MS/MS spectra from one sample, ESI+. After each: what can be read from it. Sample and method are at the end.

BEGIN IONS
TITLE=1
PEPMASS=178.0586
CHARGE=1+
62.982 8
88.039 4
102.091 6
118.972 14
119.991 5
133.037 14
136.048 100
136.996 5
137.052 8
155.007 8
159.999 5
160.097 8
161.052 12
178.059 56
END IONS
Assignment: Neutral losses: C2H2O to 136.048, CH3NO to 133.037. [M+Na]+ of C6H9N3O2, probably histidine, NC(Cc1c[nH]cn1)C(=O)O. Likely class: Carboxylic acids and derivatives. RT 0.3 min.
Structure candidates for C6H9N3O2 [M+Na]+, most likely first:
  histidine, NC(Cc1c[nH]cn1)C(=O)O (0.79)
  NC(Cc1cn2n1C2)C(=O)O (0.03)
  other (0.18)

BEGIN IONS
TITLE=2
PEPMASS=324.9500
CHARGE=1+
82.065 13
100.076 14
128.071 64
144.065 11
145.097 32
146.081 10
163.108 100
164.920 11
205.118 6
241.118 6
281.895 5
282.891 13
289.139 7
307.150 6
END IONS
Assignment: Low-mass fragments fit 100.076 C5H10NO+, 82.065 C5H8N+. RT 0.2 min.

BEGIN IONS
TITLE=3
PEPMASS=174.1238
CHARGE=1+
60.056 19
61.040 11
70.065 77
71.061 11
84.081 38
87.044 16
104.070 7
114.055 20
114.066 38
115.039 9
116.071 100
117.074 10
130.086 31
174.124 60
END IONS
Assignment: Peaks explained: 116.071 C5H10NO2+, 70.065 C4H8N+. C7H16N3O2+; most likely C7H15N3O2 as [M+H]+. No structure assigned. Likely class: Carboxylic acids and derivatives. RT 0.3 min.
Structure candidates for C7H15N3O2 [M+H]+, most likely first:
  NIO, CC(=N)NCCCC(N)C(=O)O (0.12)
  other (0.88)

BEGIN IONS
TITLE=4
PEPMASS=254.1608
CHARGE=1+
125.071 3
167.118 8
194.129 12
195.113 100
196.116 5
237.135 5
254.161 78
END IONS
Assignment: Fragment formulas: 237.135 C11H17N4O2+, 195.113 C10H15N2O2+, 194.129 C10H16N3O+, 167.118 C9H15N2O+. [M+H]+ of C11H19N5O2; a weak lead is Verpacamide A, NC(N)=NCCCC1NC(=O)C2CCCN2C1=O or something close to it. Likely class: Carboxylic acids and derivatives. RT 0.4 min.
Structure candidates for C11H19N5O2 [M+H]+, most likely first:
  Verpacamide A, NC(N)=NCCCC1NC(=O)C2CCCN2C1=O (0.60)
  other (0.40)

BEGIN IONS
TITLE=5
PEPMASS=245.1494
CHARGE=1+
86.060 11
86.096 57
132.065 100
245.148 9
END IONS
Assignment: Fragments: 132.065 C5H10NO3+, 86.096 C5H12N+. [M+H]+ of C11H20N2O4; probably CC(C)CC(N)C(=O)N1CC(O)CC1C(=O)O or a near isomer. Likely class: Carboxylic acids and derivatives. RT 0.4 min.
Structure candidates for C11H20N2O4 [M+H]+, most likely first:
  CC(C)CC(N)C(=O)N1CC(O)CC1C(=O)O (0.70)
  isoleucyl-hydroxyproline, CCC(C)C(N)C(=O)N1CC(O)CC1C(=O)O (0.13)
  other (0.17)

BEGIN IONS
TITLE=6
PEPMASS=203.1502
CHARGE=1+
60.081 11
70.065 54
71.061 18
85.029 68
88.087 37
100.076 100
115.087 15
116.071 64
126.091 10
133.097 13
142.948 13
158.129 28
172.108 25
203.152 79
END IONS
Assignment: Neutral losses: CH5N to 172.108, CH3NO to 158.129. Low-mass fragments fit 116.071 C5H10NO2+, 100.076 C5H10NO+, 70.065 C4H8N+. Candidate ion formulas, none certain: C8H19N4O2+ 0.60. Top candidate: [M+H]+ of C8H18N4O2. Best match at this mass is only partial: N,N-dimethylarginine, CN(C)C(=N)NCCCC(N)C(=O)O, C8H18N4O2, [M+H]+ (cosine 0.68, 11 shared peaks). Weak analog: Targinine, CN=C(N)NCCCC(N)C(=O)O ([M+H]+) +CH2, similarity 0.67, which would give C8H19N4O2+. RT 0.3 min.

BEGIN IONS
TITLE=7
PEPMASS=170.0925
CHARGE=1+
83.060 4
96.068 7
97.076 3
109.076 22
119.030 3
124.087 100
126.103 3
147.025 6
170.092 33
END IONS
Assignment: Neutral losses: CH2O2 to 124.087. Fragments: 124.087 C6H10N3+, 109.076 C6H9N2+. [M+H]+ of C7H11N3O2, probably 1-Methyl-L-histidine, Cn1cnc(CC(N)C(=O)O)c1. Likely class: Carboxylic acids and derivatives. RT 0.2 min.
Structure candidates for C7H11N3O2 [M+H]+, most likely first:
  1-Methyl-L-histidine, Cn1cnc(CC(N)C(=O)O)c1 (0.78)
  3-methylhistidine, Cn1cncc1CC(N)C(=O)O (0.04)
  other (0.18)

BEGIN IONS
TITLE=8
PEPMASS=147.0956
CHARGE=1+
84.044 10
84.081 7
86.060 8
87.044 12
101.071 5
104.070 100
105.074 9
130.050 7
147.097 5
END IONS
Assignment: C5H12N3O2+; most likely C5H11N3O2 as [M+H]+. No structure assigned. The selected precursor is its M+1 isotope peak. RT 0.3 min.

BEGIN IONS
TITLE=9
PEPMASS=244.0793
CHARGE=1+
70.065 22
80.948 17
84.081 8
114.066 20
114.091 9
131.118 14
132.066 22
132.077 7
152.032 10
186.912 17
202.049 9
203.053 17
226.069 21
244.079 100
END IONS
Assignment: Neutral losses: H2O to 226.069. Main product ions: 226.069 C8H13NNaO5+, 203.053 C6H12NaO6+, 132.066 C5H10NO3+, 70.065 C4H8N+. C8H15NNaO6+; most likely C8H15NO6 as [M+Na]+. No structure assigned. RT 0.3 min.

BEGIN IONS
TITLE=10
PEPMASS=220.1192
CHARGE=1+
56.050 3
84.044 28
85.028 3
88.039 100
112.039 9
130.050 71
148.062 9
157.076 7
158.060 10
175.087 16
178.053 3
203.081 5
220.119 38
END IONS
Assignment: Assigned ions: 130.050 C5H8NO3+, 112.039 C5H6NO2+, 88.039 C3H6NO2+, 84.044 C4H6NO+. C9H18NO5+; most likely C9H17NO5 as [M+H]+. No structure assigned. Likely class: Carboxylic acids and derivatives. RT 0.4 min.

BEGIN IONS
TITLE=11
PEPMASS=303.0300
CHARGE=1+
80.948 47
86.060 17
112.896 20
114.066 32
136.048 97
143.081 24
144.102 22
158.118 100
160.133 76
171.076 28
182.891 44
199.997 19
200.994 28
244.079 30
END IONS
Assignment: Low-mass fragments fit 86.060 C4H8NO+. RT 0.3 min.

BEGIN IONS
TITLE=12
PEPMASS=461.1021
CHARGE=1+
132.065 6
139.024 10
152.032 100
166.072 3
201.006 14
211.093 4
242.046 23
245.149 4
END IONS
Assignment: Assigned ions: 152.032 C5H7NNaO3+, 132.065 C5H10NO3+. Ion formula probably C16H26N2NaO8S2+. Likely class: Carboxylic acids and derivatives. RT 0.4 min.
Structure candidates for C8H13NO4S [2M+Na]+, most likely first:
  N-acetylalliin, C=CCS(=O)CC(NC(C)=O)C(=O)O (0.22)
  other (0.78)

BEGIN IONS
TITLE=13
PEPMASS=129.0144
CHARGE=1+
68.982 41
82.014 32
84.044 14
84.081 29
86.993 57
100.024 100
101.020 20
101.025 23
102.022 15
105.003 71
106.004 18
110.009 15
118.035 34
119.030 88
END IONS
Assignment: Reads as magnesium adduct ion (MgC2H5N2O3+). RT 0.2 min.

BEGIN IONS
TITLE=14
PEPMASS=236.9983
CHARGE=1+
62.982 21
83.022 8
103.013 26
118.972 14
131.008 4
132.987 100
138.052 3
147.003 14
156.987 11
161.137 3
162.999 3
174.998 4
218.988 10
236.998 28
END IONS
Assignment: Reads as inorganic or metal-containing ion. A better scan would help confirm this. RT 0.3 min.

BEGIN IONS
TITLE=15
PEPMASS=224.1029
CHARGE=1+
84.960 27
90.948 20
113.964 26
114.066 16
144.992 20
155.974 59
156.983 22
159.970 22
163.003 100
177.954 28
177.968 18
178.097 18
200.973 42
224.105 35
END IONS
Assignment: Neutral losses: CH2O2 to 178.097. Ion formula probably C10H14N3O3+. This ion alone may not settle the call. Some main peaks are unassigned, so the spectrum may be mixed. RT 0.2 min.

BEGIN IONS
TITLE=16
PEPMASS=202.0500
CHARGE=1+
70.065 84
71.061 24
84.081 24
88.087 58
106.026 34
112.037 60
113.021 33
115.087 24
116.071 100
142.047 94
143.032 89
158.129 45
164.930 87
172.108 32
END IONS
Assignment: Low-mass fragments fit 71.061 C3H7N2+. RT 0.2 min.

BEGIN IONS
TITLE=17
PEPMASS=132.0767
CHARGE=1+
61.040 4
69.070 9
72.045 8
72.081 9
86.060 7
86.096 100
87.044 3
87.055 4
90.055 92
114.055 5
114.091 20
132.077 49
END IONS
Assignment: The ion is C4H10N3O2+. RT 0.3 min.

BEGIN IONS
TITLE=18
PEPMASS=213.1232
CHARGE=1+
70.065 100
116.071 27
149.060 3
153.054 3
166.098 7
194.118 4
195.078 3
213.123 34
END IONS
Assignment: Fragments: 116.071 C5H10NO2+, 70.065 C4H8N+. [M+H]+ of C10H16N2O3; probably Pro-Pro, O=C(O)C1CCCN1C(=O)C1CCCN1 or a near isomer. Likely class: Carboxylic acids and derivatives. RT 0.4 min.
Structure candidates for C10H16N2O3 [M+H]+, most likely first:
  Pro-Pro, O=C(O)C1CCCN1C(=O)C1CCCN1 (0.72)
  other (0.28)

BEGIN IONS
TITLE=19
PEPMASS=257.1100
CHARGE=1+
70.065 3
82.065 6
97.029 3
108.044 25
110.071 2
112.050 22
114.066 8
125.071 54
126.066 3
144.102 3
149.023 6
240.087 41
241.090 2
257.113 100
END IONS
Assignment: Main product ions: 240.087 C11H14NO5+, 125.071 C6H9N2O+, 108.044 C6H6NO+. C11H17N2O5+; most likely C11H16N2O5 as [M+H]+. No structure assigned. RT 0.4 min.

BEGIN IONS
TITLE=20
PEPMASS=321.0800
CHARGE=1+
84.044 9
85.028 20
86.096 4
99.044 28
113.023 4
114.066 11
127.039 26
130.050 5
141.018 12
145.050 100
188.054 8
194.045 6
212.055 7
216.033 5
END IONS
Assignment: Neutral losses: C6H12O6 to 141.018. Fragment formulas: 145.050 C6H9O4+, 127.039 C6H7O3+, 99.044 C5H7O2+. Ion formula probably C12H17O10+. RT 0.4 min.

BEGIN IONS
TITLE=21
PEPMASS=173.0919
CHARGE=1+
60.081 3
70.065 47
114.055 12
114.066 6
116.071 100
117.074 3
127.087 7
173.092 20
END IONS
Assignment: Fragments: 127.087 C6H11N2O+, 116.071 C5H10NO2+, 114.055 C5H8NO2+, 70.065 C4H8N+. [M+H]+ of C7H12N2O3; probably Glycyl-L-proline, NCC(=O)N1CCCC1C(=O)O or a near isomer. Likely class: Carboxylic acids and derivatives. RT 0.3 min.
Structure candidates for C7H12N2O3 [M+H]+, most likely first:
  Glycyl-L-proline, NCC(=O)N1CCCC1C(=O)O (0.88)
  other (0.12)

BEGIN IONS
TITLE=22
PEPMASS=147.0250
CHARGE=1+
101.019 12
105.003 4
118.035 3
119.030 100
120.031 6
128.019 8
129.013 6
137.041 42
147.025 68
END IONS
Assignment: Reads as magnesium adduct ion (MgC2H7N2O4+). RT 0.2 min.

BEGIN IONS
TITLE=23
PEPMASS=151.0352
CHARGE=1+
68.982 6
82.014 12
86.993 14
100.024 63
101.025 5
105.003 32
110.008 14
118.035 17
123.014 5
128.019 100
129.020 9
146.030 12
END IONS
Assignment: Reads as magnesium adduct ion (MgC5H7N2O2+). RT 0.2 min.

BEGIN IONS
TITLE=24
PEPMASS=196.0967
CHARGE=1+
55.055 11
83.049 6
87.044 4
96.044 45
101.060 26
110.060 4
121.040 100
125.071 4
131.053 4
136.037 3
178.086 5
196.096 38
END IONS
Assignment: Main product ions: 101.060 C5H9O2+, 96.044 C5H6NO+. C10H14NO3+; most likely C10H13NO3 as [M+H]+. No structure assigned. RT 0.4 min.

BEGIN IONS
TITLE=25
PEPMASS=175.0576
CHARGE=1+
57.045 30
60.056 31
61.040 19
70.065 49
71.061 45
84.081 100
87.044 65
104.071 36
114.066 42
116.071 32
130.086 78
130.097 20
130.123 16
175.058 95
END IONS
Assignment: Low-mass fragments fit 114.066 C4H8N3O+, 71.061 C3H7N2+, 70.065 C4H8N+. RT 0.3 min.

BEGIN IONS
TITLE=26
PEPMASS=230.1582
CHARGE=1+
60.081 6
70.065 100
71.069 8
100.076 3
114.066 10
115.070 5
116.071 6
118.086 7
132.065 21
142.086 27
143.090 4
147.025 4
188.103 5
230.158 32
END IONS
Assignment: The ion is C11H21N2O3+. The selected precursor is its M+1 isotope peak. RT 0.3 min.

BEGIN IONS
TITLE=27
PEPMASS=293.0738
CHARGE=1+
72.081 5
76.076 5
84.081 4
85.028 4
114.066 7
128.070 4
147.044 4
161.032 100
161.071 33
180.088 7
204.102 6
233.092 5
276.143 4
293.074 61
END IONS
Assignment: Neutral losses: C5H8O4 to 161.032. Peaks explained: 161.071 C9H9N2O+, 161.032 C6H6N2NaO2+, 72.081 C4H10N+. Ion formula probably C11H14N2NaO6+. RT 0.4 min.

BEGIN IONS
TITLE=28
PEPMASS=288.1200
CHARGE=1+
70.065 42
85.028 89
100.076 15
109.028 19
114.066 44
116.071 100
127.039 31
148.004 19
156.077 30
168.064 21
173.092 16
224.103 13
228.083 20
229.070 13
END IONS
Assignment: Assigned ions: 156.077 C6H10N3O2+, 127.039 C6H7O3+, 116.071 C5H10NO2+, 114.066 C4H8N3O+, 85.028 C4H5O2+, 70.065 C4H8N+. [M+H]+ of C11H17N3O6; a weak lead is Asp-Gly-Pro, NC(CC(=O)O)C(=O)NCC(=O)N1CCCC1C(=O)O or something close to it. RT 0.4 min.
Structure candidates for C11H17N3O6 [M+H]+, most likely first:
  Asp-Gly-Pro, NC(CC(=O)O)C(=O)NCC(=O)N1CCCC1C(=O)O (0.41)
  other (0.59)

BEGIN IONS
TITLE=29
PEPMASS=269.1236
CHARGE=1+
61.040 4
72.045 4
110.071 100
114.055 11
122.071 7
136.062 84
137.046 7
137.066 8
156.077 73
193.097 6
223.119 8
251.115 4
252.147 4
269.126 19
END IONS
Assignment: Assigned ions: 223.119 C10H15N4O2+, 156.077 C6H10N3O2+, 137.046 C5H5N4O+, 122.071 C6H8N3+, 114.055 C5H8NO2+, 110.071 C5H8N3+. [M+H]+ of C11H16N4O4; best candidate, uncertain: N-Acetyl-L-carnosine, CC(=O)NCCC(=O)NC(Cc1cnc[nH]1)C(=O)O. RT 0.3 min.
Structure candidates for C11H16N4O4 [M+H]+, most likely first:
  N-Acetyl-L-carnosine, CC(=O)NCCC(=O)NC(Cc1cnc[nH]1)C(=O)O (0.57)
  other (0.43)

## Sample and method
Species: Homo sapiens
Instrument: Q Exactive
Study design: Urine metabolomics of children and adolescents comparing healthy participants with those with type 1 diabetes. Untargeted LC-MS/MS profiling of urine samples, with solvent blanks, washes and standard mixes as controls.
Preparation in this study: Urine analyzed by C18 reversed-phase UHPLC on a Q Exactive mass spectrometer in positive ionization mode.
Sample metadata: material: urine; method: C18 RP-UHPLC positive mode, Q Exactive; clinical group: healthy
Title: SEED Grants - - Urine
